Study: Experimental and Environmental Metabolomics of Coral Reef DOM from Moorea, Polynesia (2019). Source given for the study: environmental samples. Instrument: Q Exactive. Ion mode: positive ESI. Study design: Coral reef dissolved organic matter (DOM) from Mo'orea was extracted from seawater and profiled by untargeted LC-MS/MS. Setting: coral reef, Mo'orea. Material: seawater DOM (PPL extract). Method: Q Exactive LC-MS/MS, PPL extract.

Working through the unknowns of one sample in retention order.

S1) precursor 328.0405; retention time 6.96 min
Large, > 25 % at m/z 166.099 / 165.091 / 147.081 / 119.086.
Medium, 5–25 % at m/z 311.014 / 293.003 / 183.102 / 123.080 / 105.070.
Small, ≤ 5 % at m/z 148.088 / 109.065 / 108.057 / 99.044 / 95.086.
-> Low-mass fragments fit 123.080 C8H11O+, 119.086 C9H11+, 105.070 C8H9+. Formula candidates: C14H15ClNO4S+, score 0.44. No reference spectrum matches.

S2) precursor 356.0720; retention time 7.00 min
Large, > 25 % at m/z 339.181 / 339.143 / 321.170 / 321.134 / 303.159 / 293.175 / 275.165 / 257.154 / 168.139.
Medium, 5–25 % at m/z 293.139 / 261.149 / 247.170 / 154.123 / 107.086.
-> Low-mass fragments fit 154.123 C9H16NO+, 107.086 C8H11+. Formula: undetermined. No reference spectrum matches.

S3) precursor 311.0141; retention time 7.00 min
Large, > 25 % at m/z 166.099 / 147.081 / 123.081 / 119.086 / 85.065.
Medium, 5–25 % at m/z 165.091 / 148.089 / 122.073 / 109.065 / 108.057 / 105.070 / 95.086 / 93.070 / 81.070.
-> Low-mass fragments fit 109.065 C7H9O+, 105.070 C8H9+, 95.086 C7H11+, 93.070 C7H9+, 85.065 C5H9O+, 81.070 C6H9+. Formula: undetermined. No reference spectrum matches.

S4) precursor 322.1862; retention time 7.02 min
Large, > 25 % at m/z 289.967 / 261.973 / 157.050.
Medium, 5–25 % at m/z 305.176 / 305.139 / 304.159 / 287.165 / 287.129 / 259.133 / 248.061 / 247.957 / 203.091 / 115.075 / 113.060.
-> Ion formula C14H28NO7+; adduct and structure open. A better scan would help confirm this. Much of the strong signal is not assigned to this ion.

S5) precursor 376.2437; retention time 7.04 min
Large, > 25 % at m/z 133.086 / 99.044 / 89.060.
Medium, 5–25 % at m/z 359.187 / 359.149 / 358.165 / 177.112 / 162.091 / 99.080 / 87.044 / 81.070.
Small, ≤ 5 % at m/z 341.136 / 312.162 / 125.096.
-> Low-mass fragments fit 133.086 C6H13O3+, 99.080 C6H11O+, 99.044 C5H7O2+, 89.060 C4H9O2+, 87.044 C4H7O2+, 81.070 C6H9+. Often a marker: 133.086 (polyethylene glycol unit), 89.060 (polyethylene glycol unit); isomers are possible. Formula candidates: C17H34N3O6+, score 0.15. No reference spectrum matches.

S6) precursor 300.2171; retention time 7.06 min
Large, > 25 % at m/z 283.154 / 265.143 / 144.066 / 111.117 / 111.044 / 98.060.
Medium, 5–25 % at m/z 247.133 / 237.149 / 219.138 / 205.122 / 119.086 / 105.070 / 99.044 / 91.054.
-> Ion formula probably C16H30NO4+. Confidence 0.51.
Fragment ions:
  m/z 91.054 C7H7+
  m/z 98.060 C5H8NO+
  m/z 99.044 C5H7O2+
  m/z 105.070 C8H9+ (loss of C8H21NO4)
  m/z 111.044 C6H7O2+ (loss of C10H23NO2)
  m/z 111.117 C8H15+ (loss of C8H15NO4)
  m/z 119.086 C9H11+ (loss of C7H19NO4)
  m/z 144.066 C6H10NO3+ (loss of C10H20O)
  m/z 205.122 C13H17O2+ (loss of C3H13NO2)
  m/z 219.138 C14H19O2+ (loss of C2H11NO2)
  m/z 237.149 C14H21O3+ (loss of C2H9NO)

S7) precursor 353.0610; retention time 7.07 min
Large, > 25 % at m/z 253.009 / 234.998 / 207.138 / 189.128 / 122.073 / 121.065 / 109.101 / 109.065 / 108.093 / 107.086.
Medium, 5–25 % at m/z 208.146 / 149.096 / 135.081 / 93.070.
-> Low-mass fragments fit 149.096 C10H13O+, 135.081 C9H11O+, 121.065 C8H9O+, 109.101 C8H13+, 109.065 C7H9O+, 107.086 C8H11+, 93.070 C7H9+. Formula: undetermined. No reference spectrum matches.

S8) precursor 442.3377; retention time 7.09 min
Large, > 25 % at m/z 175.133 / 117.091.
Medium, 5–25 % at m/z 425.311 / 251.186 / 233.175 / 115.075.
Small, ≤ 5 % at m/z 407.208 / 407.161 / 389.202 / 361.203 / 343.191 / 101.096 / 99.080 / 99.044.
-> Likely PPG (7), CC(O)COC(C)COC(C)COC(C)COC(C)COC(C)COC(C)CO (C21H44O8, [M+NH4]+). Confidence 0.74.
Chance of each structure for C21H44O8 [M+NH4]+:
  74% PPG (7), CC(O)COC(C)COC(C)COC(C)COC(C)COC(C)COC(C)CO
  4% CC(O)COCC(C)OCC(C)OCC(C)OCC(C)OCC(C)OCC(C)O
  22% something else
Fragment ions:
  m/z 99.080 C6H11O+
  m/z 115.075 C6H11O2+
  m/z 117.091 C6H13O2+
  m/z 175.133 C9H19O3+
  m/z 233.175 C12H25O4+
  m/z 251.186 C12H27O5+ (loss of C9H21NO3)
  m/z 425.311 C21H45O8+ (loss of NH3)
